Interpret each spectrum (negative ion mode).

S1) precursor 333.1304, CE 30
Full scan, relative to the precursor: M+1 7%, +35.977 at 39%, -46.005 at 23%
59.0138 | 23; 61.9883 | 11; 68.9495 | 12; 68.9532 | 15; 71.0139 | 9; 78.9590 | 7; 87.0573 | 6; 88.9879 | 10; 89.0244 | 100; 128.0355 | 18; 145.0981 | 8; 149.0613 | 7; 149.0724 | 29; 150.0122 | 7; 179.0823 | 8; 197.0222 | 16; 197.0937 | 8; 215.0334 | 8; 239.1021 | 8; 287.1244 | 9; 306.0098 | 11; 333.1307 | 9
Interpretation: Best ion formula, uncertain: C13H21N2O8-. Retention time: 1.3 min.
Assigned peaks: 59.0138: C2H3O2-; 71.0139: C3H3O2-; 87.0573: C3H7N2O-; 88.9879: C2HO4-; 89.0244: C3H5O3-; 128.0355: C5H6NO3-; 145.0981: C6H13N2O2-; 149.0613: C9H9O2-; 149.0724: C8H9N2O-; 179.0823: C9H11N2O2-; 197.0937: C9H13N2O3-; 287.1244: C12H19N2O6- (loss of CH2O2); 333.1307: C13H21N2O8- precursor

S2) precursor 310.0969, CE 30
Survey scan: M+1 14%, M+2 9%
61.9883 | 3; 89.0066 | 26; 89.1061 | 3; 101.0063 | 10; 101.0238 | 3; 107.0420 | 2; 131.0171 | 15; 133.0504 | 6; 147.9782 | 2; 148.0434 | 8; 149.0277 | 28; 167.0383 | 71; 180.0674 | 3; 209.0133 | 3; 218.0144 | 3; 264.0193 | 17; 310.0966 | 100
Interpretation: Tentative formulas, best first: C11H20NO7S- 0.76. If C11H20NO7S-: assigned ions: 209.0133 C6H9O6S-, 180.0674 C9H10NO3-, 167.0383 C5H11O4S-, 149.0277 C5H9O3S-, 148.0434 C5H10NO2S-, 133.0504 C5H9O4-, 131.0171 C5H7O2S-, 101.0238 C4H5O3-, 101.0063 C4H5OS-, 89.0066 C3H5OS-. Mass differences fit C6H10O5 to 148.0434. Retention time: 1.3 min.

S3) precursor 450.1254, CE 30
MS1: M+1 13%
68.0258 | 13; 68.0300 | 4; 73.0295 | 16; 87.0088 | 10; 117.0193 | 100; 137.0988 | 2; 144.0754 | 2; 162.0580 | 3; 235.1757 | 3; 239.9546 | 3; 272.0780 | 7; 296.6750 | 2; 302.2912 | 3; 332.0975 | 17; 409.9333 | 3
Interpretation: No confident match or formula. Retention time: 1.5 min.

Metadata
MS platform: Thermo Scientific Q Exactive Plus
